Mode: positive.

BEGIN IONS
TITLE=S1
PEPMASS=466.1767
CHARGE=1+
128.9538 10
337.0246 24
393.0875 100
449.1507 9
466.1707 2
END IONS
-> Candidate ion formulas, none certain: C28H24N3O4+ (71% of fragment height). If C28H24N3O4+: fragments: 449.1507 C28H21N2O4+, 393.0875 C24H13N2O4+. Retention time: 2.9 min.

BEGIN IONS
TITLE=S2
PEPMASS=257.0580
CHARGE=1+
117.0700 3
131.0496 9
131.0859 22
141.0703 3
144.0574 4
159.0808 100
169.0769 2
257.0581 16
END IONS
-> Mass differences fit H3PO4 to 159.0808. Candidate ion formulas, none certain: C11H14O5P+ (95% of fragment height); C12H14ClO4+ (95% of fragment height); C13H14KO3+ (95% of fragment height). The first would be C11H13O5P as [M+H]+. If C11H14O5P+: peaks explained: 159.0808 C11H11O+, 131.0859 C10H11+, 131.0496 C9H7O+. Retention time: 3.0 min.

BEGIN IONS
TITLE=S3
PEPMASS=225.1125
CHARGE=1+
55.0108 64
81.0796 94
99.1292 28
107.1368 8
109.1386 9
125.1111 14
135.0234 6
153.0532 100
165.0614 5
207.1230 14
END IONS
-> Best ion formula, uncertain: C12H17O4+. This scan alone may not settle the call. Much of the strong signal is not assigned to this ion. Retention time: 3.6 min.

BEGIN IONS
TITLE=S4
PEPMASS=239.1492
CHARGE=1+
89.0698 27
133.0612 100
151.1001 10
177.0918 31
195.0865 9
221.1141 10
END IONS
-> Composition C10H23O6+; not identified further. This scan alone may not settle the call. Much of the strong signal is not assigned to this ion. Retention time: 2.4 min.

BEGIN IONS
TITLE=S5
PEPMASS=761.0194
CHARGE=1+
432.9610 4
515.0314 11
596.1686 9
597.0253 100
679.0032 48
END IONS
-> Likely salt cluster ion: C18H27O18Na10+. This scan alone may not settle the call. Confidence 0.84. Retention time: 2.6 min.

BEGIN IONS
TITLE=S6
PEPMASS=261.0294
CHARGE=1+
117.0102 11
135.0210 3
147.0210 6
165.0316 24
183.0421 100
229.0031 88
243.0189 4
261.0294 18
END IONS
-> Reads as metal adduct ion. Confidence 0.72. Retention time: 2.3 min.

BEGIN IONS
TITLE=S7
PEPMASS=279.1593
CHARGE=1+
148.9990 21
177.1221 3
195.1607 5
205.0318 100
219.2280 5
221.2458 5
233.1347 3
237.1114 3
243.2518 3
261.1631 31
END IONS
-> Composition C16H23O4+; not identified further. This scan alone may not settle the call. Much of the strong signal is not assigned to this ion. Retention time: 3.8 min.

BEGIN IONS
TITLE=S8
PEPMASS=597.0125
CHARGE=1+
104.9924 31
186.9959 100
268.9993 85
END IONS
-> Likely salt cluster ion: C14H21O14Na8+. Confidence 0.94. Retention time: 2.6 min.

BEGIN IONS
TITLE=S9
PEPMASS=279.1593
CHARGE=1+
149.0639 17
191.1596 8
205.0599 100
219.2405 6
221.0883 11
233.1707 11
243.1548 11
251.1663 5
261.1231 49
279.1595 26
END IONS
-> Composition C16H23O4+; not identified further. This scan alone may not settle the call. Much of the strong signal is not assigned to this ion. Retention time: 0.8 min.

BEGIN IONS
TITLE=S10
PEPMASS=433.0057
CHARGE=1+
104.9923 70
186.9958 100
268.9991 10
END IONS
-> Likely salt cluster ion: C10H15O10Na6+. Confidence 0.87. Retention time: 2.7 min.

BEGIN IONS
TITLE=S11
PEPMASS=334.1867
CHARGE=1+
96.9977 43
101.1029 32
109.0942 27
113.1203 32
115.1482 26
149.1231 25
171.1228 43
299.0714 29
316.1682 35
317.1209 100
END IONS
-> Best ion formula, uncertain: C15H28NO7+. This scan alone may not settle the call. Much of the strong signal is not assigned to this ion. Retention time: 1.5 min.

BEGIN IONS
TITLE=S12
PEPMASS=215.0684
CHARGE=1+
71.0746 7
83.0538 19
96.9972 11
101.0585 26
119.0461 100 C6H8NaO+ (C5H4O2 lost)
137.0624 3
164.9855 11
183.0916 2
185.0653 3
197.0630 4
END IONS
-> Best ion formula, uncertain: C11H12NaO3+. Confidence 0.55. Retention time: 2.3 min.

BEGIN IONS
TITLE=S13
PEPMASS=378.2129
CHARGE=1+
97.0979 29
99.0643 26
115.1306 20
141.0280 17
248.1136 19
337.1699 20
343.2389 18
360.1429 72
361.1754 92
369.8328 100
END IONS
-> Best ion formula, uncertain: C17H32NO8+. This scan alone may not settle the call. Retention time: 2.0 min.

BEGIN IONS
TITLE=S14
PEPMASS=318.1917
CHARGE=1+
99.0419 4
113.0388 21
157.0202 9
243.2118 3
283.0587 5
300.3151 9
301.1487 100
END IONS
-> Composition C15H28NO6+; not identified further. This scan alone may not settle the call. Much of the strong signal is not assigned to this ion. Retention time: 3.4 min.

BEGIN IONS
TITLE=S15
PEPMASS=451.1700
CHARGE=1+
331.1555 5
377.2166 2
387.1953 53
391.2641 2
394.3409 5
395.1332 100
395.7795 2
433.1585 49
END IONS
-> Mass differences fit H2O to 433.1585. Candidate ion formulas, none certain: C24H25FN4O2P+ (73% of fragment height). Retention time: 3.2 min.

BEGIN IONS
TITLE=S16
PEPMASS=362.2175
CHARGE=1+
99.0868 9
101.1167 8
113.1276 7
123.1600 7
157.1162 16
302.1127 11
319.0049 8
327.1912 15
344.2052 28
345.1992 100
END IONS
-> Composition C17H32NO7+; not identified further. This scan alone may not settle the call. Much of the strong signal is not assigned to this ion. Retention time: 2.0 min.

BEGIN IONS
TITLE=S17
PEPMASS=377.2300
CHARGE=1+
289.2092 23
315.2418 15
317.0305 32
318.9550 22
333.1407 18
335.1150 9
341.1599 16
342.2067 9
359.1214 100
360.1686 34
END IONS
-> Best ion formula, uncertain: C20H34NaO5+. This scan alone may not settle the call. Much of the strong signal is not assigned to this ion. Retention time: 0.6 min.

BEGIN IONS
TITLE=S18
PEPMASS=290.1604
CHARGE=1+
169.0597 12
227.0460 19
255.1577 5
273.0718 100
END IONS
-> Composition C13H24NO6+; not identified further. This scan alone may not settle the call. Much of the strong signal is not assigned to this ion. Retention time: 0.8 min.

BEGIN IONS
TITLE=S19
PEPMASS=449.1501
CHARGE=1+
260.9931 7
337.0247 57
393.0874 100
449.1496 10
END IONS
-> Mass differences fit C4H8 to 393.0874. Candidate ion formulas, none certain: C19H31O8P2+ (100% of fragment height). Retention time: 3.0 min.

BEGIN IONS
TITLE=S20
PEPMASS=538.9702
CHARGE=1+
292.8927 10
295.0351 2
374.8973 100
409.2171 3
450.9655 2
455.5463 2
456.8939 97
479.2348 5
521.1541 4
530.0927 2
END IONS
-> Reads as inorganic or metal-containing ion. Confidence 0.80. Retention time: 2.8 min.

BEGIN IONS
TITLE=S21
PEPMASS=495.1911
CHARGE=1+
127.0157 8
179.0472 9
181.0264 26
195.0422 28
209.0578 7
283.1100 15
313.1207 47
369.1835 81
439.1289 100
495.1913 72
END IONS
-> Mass differences fit C4H8 to 439.1289. Candidate ion formulas, none certain: C21H37O9P2+ (100% of fragment height). The first would be C21H36O9P2 as [M+H]+. If C21H37O9P2+: peaks explained: 439.1289 C17H29O9P2+, 369.1835 C19H30O5P+, 313.1207 C15H22O5P+, 283.1100 C14H20O4P+, 209.0578 C7H14O5P+, 195.0422 C6H12O5P+, 181.0264 C5H10O5P+, 179.0472 C6H12O4P+, 127.0157 C2H8O4P+. Retention time: 4.2 min.

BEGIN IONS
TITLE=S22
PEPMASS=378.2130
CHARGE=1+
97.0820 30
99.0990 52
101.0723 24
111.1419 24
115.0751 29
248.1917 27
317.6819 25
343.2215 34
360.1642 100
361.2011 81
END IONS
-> Best ion formula, uncertain: C17H32NO8+. This scan alone may not settle the call. Much of the strong signal is not assigned to this ion. Retention time: 1.6 min.

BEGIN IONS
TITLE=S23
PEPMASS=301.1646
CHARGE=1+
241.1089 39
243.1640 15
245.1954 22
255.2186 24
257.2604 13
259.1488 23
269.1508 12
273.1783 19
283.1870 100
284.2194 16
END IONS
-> Best ion formula, uncertain: C15H25O6+. This ion alone may not settle the call. Retention time: 3.5 min.

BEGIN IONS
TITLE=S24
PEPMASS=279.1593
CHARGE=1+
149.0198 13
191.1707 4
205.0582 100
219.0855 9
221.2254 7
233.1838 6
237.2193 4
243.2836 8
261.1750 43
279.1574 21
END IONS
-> Composition C16H23O4+; not identified further. This scan alone may not settle the call. Much of the strong signal is not assigned to this ion. Retention time: 1.6 min.

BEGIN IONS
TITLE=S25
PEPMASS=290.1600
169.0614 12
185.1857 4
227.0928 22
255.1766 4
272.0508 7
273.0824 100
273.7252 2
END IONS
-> Composition C13H24NO6+; not identified further. This scan alone may not settle the call. Much of the strong signal is not assigned to this ion. Retention time: 1.7 min.

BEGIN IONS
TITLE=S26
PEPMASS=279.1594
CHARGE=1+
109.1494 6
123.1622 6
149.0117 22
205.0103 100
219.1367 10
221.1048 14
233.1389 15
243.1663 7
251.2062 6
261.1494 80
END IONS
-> Best ion formula, uncertain: C16H23O4+. Much of the strong signal is not assigned to this ion. Retention time: 0.4 min.

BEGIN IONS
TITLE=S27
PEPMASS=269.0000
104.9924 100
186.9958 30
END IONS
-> Likely salt cluster ion: C6H9O6Na4+. Confidence 0.97. Retention time: 2.8 min.

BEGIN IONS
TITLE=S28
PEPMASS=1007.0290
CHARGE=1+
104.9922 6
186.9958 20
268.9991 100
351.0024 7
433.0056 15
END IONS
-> Likely salt cluster ion: C24H36O24Na13+. Confidence 0.54. Retention time: 2.7 min.

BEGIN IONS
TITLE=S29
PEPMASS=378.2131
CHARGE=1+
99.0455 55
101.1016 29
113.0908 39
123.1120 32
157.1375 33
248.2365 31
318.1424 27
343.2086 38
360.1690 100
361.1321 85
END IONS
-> Composition C17H32NO8+; not identified further. This scan alone may not settle the call. Retention time: 0.8 min.

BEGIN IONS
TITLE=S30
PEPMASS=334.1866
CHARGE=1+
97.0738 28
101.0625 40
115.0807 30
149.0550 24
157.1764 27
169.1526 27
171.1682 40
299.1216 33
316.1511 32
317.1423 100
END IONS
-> Unassigned. Retention time: 1.9 min.

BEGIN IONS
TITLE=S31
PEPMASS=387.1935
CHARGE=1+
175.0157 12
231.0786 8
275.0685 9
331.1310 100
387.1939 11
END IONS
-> Mass differences fit C4H8 to 331.1310. Candidate ion formulas, none certain: C19H32O6P+ (100% of fragment height); C24H28NaO3+ (100% of fragment height). The first would be C19H31O6P as [M+H]+. If C19H32O6P+: peaks explained: 331.1310 C15H24O6P+, 275.0685 C11H16O6P+, 231.0786 C10H16O4P+, 175.0157 C6H8O4P+. Retention time: 3.9 min.

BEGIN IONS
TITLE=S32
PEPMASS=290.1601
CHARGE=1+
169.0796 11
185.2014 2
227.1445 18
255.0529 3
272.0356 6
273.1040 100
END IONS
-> Composition C13H24NO6+; not identified further. This scan alone may not settle the call. Much of the strong signal is not assigned to this ion. Retention time: 1.2 min.

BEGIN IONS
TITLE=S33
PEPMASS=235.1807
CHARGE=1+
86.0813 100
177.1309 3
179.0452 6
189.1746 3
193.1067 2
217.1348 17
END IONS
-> Best ion formula, uncertain: C14H23N2O+. Much of the strong signal is not assigned to this ion. Retention time: 4.2 min.

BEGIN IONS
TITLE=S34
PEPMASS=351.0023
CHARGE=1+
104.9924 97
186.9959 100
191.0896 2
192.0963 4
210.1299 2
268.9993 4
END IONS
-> Likely salt cluster ion: C8H12O8Na5+. Confidence 0.97. Retention time: 2.6 min.

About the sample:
Organism: Homo sapiens
Instrument: LTQ Velos ETD
Sample: clinical group: reference population (no known metabolic disease); material: cerebrospinal fluid; method: lipidomics LC-MS/MS positive mode
Title: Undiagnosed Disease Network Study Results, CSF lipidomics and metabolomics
